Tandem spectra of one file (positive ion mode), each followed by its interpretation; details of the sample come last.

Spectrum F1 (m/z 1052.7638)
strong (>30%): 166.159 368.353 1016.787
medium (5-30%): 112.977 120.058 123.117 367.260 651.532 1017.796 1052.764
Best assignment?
Precursor loses HCl to 1016.787. Low-mass fragments fit 123.117 C9H15+. Observed at 1067 s. Collision energy 30.

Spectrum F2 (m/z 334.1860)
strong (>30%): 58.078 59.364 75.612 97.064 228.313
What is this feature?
Composition C15H28NO7+; not identified further. A better scan would help confirm this. Some main peaks are unassigned, so the spectrum may be mixed. The spectrum may be mixed. Observed at 1067 s. Collision energy 30.

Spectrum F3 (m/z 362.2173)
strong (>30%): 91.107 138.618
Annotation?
Tentative composition C17H32NO7+. A better scan would help confirm this. Some main peaks are unassigned, so the spectrum may be mixed. Observed at 1071 s. Collision energy 30.

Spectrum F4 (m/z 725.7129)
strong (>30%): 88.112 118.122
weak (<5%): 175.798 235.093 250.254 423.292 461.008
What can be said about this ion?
Candidate ion formulas, none certain: C45H93N2O4+ (score 0.39, explains 63%). Low-mass fragments fit 118.122 C6H16NO+, 88.112 C5H14N+. Observed at 1066 s. Collision energy 30.

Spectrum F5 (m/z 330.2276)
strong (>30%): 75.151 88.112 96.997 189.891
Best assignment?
Tentative composition C17H32NO5+. A better scan would help confirm this. Some main peaks are unassigned, so the spectrum may be mixed. The spectrum may be mixed. Observed at 1069 s. Collision energy 30.

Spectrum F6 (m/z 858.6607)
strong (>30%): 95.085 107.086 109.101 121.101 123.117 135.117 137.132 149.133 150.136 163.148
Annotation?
Ion C55H88NO6+, likely [M+NH4]+ of C55H84O6; structure open. Confidence 0.85. Observed at 1071 s. Collision energy 30.
Peak assignments: 163.148 = C12H19+; 149.133 = C11H17+; 137.132 = C10H17+; 135.117 = C10H15+; 123.117 = C9H15+; 121.101 = C9H13+; 109.101 = C8H13+; 107.086 = C8H11+; 95.085 = C7H11+

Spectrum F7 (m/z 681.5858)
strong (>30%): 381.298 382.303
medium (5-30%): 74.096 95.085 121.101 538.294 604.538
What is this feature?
Composition C41H78NO6+; not identified further. Likely class: Glycerolipids. The selected precursor is its M+1 isotope peak. Confidence 0.95. The spectrum may be mixed. Observed at 1070 s. Collision energy 30.

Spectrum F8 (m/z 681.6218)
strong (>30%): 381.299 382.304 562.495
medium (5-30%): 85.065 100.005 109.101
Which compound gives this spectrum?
Tentative composition C42H82NO5+. The selected precursor is its M+1 isotope peak. Confidence 0.75. The spectrum may be mixed. Observed at 1071 s. Collision energy 30.

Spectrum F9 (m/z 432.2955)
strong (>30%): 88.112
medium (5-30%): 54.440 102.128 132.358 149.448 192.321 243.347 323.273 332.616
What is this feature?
Tentative composition C22H42NO7+. A better scan would help confirm this. Confidence 0.71. The spectrum may be mixed. Observed at 1067 s. Collision energy 30.
Peak assignments: 102.128 = C6H16N+; 88.112 = C5H14N+

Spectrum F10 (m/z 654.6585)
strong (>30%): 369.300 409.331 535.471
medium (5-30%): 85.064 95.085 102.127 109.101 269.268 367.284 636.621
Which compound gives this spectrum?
Tentative composition C41H85N2O3+. The selected precursor is its M+1 isotope peak. The spectrum may be mixed. Observed at 1071 s. Collision energy 30.

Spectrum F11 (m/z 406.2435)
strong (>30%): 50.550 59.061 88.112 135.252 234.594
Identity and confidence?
Tentative composition C19H36NO8+. A better scan would help confirm this. Some main peaks are unassigned, so the spectrum may be mixed. Observed at 1069 s. Collision energy 30.

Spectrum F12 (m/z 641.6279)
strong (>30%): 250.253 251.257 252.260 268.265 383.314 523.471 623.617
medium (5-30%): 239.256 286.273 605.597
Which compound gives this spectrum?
Tentative composition C40H82NO4+. The selected precursor is its M+1 isotope peak. Observed at 1068 s. Collision energy 30.

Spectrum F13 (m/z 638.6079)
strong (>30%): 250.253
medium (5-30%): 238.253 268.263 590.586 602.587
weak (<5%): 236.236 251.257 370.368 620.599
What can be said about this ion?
Probably Cer 40:1;O3, C40H79NO4, as [M+H]+. Confidence 0.88. Observed at 1066 s. Collision energy 30.
Peak assignments: 602.587 = C40H76NO2+ (loss of 2 H2O); 590.586 = C39H76NO2+ (loss of CH4O2); 268.263 = C17H34NO+; 250.253 = C17H32N+; 238.253 = C16H32N+

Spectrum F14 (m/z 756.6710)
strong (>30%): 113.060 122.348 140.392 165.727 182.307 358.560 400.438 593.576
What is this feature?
Tentative composition C45H90NO7+. A better scan would help confirm this. Some main peaks are unassigned, so the spectrum may be mixed. Observed at 1067 s. Collision energy 30.

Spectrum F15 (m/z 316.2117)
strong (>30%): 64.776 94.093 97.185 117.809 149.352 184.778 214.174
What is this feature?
Tentative composition C16H30NO5+. A better scan would help confirm this. Some main peaks are unassigned, so the spectrum may be mixed. The spectrum may be mixed. Observed at 1068 s. Collision energy 30.

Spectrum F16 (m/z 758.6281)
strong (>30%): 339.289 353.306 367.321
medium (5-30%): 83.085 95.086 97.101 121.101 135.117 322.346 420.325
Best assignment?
Low-mass fragments fit 135.117 C10H15+, 121.101 C9H13+, 97.101 C7H13+, 95.086 C7H11+, 83.085 C6H11+. The spectrum may be mixed. Observed at 1068 s. Collision energy 30.

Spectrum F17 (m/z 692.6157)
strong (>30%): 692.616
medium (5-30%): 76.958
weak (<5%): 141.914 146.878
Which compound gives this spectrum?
Composition C41H83NNaO5+; not identified further. Another ion of the same compound would help confirm this. Observed at 1071 s. Collision energy 30.

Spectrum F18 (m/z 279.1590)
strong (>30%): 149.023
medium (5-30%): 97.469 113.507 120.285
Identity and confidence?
Composition C16H23O4+; not identified further. Likely class: Benzene and substituted derivatives. A better scan would help confirm this. Confidence 0.98. Observed at 1066 s. Collision energy 30.
Chance of each structure for C16H22O4 [M+H]+: Dibutyl phthalate, CCCCOC(=O)c1ccccc1C(=O)OCCCC, p=0.29; Diisobutyl phthalate, CC(C)COC(=O)c1ccccc1C(=O)OCC(C)C, p=0.10; Octyl hydrogen phthalate, CCCCCCCCOC(=O)c1ccccc1C(=O)O, p=0.06; 2-(2-methylheptoxycarbonyl)benzoic acid, CCCCCC(C)COC(=O)c1ccccc1C(=O)O, p=0.03; not listed, p=0.52
Peak assignments: 149.023 = C8H5O3+

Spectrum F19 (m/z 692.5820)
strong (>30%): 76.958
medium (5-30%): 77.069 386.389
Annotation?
Composition C42H78NO6+; not identified further. A better scan would help confirm this. The spectrum may be mixed. Observed at 1070 s. Collision energy 30.

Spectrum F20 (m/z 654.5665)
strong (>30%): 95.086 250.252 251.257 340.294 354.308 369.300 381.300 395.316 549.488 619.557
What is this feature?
Tentative composition C39H76NO6+. The spectrum may be mixed. Observed at 1068 s. Collision energy 30.

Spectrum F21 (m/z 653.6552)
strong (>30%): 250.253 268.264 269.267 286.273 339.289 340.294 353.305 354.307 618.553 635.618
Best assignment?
A weak lead: Cer 41:1;O2, C41H81NO3, [M+NH4]+. Confidence 0.55. The spectrum may be mixed. Observed at 1071 s. Collision energy 30.
Peak assignments: 353.305 = C22H41O3+; 339.289 = C21H39O3+; 286.273 = C17H36NO2+; 268.264 = C17H34NO+; 250.253 = C17H32N+

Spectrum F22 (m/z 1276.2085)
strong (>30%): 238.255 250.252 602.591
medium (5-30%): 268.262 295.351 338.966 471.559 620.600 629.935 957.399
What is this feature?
Tentative composition C80H159N2O8+. Another ion of the same compound would help confirm this. Some main peaks are unassigned, so the spectrum may be mixed. Observed at 1068 s. Collision energy 30.

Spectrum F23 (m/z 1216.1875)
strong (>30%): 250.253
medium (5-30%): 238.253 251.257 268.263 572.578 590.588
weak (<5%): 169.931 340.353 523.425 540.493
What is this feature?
Tentative composition C78H155N2O6+. Confidence 0.71. Observed at 1066 s. Collision energy 30.
Peak assignments: 268.263 = C17H34NO+; 250.253 = C17H32N+; 238.253 = C16H32N+

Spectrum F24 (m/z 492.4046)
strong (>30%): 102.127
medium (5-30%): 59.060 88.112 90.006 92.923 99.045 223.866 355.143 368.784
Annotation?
Tentative composition C30H54NO4+. Confidence 0.65. The spectrum may be mixed. Observed at 1071 s. Collision energy 30.
Peak assignments: 102.127 = C6H16N+; 99.045 = C5H7O2+; 88.112 = C5H14N+

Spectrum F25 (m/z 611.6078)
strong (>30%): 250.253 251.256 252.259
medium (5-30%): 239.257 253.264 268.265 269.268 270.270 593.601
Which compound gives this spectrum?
Tentative composition C38H79N2O3+. Some main peaks are unassigned, so the spectrum may be mixed. Observed at 1067 s. Collision energy 30.

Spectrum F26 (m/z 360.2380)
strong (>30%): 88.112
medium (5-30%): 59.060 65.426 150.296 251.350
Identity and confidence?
Tentative composition C18H34NO6+. A better scan would help confirm this. Some main peaks are unassigned, so the spectrum may be mixed. The spectrum may be mixed. Observed at 1068 s. Collision energy 30.

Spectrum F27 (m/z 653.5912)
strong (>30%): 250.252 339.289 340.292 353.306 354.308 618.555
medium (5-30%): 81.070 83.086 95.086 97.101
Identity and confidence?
Tentative composition C40H78NO5+. The selected precursor is its M+1 isotope peak. Confidence 0.70. Observed at 1068 s. Collision energy 30.

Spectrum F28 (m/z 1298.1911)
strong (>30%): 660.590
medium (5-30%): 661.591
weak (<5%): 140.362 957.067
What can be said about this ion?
Tentative composition C80H158N2NaO8+. Another ion of the same compound would help confirm this. Some main peaks are unassigned, so the spectrum may be mixed. Observed at 1068 s. Collision energy 30.

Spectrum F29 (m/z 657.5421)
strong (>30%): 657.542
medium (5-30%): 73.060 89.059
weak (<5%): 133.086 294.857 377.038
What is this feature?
Composition C40H74NaO5+; not identified further. Likely class: Glycerolipids. Another ion of the same compound would help confirm this. Confidence 0.98. Observed at 1069 s. Collision energy 30.

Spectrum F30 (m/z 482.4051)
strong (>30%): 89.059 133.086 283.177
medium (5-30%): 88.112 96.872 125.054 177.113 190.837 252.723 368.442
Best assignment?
Ion C25H56NO7+, likely [M+NH4]+ of C25H52O7; structure open. Likely class: Organooxygen compounds. A better scan would help confirm this. Confidence 0.92. Observed at 1070 s. Collision energy 30.
Chance of each structure for C25H52O7 [M+NH4]+: CCCCCCCCCCCCCOCCOCCOCCOCCOCCOCCO, p=0.30; CCCCCCCCCCCC(C)OCCOCCOCCOCCOCCOCCO (in silico), p=0.04; CC(C)CCCCCCCCCCOCCOCCOCCOCCOCCOCCO, p=0.03; not listed, p=0.63

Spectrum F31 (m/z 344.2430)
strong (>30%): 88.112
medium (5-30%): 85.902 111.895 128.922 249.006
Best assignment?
Tentative composition C18H34NO5+. Confidence 0.72. The spectrum may be mixed. Observed at 1066 s. Collision energy 30.
Peak assignments: 88.112 = C5H14N+

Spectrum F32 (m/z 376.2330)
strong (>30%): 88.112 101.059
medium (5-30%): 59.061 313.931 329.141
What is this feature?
Tentative composition C18H34NO7+. A better scan would help confirm this. Confidence 0.83. Observed at 1070 s. Collision energy 30.
Peak assignments: 101.059 = C5H9O2+; 88.112 = C5H14N+

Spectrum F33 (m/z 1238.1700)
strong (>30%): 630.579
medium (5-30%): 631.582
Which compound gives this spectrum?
Tentative composition C78H154N2NaO6+. Another ion of the same compound would help confirm this. Some main peaks are unassigned, so the spectrum may be mixed. Observed at 1067 s. Collision energy 30.

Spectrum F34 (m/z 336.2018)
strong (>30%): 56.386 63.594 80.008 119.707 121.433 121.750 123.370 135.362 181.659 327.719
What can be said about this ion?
Tentative composition C15H30NO7+. Another ion of the same compound would help confirm this. Some main peaks are unassigned, so the spectrum may be mixed. Observed at 1067 s. Collision energy 30.

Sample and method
Sample origin: Caenorhabditis elegans
Instrument: Thermo Orbitrap ID-X Tribrid
Sample metadata: method: positive mode lipidomics, C18; material: whole worms (day 1 adults); genotype: wild type; medium: NGM plates with OP50, 51 mM NaCl; time: day 1 adult; sample source: C.Elegans tissue
Dataset: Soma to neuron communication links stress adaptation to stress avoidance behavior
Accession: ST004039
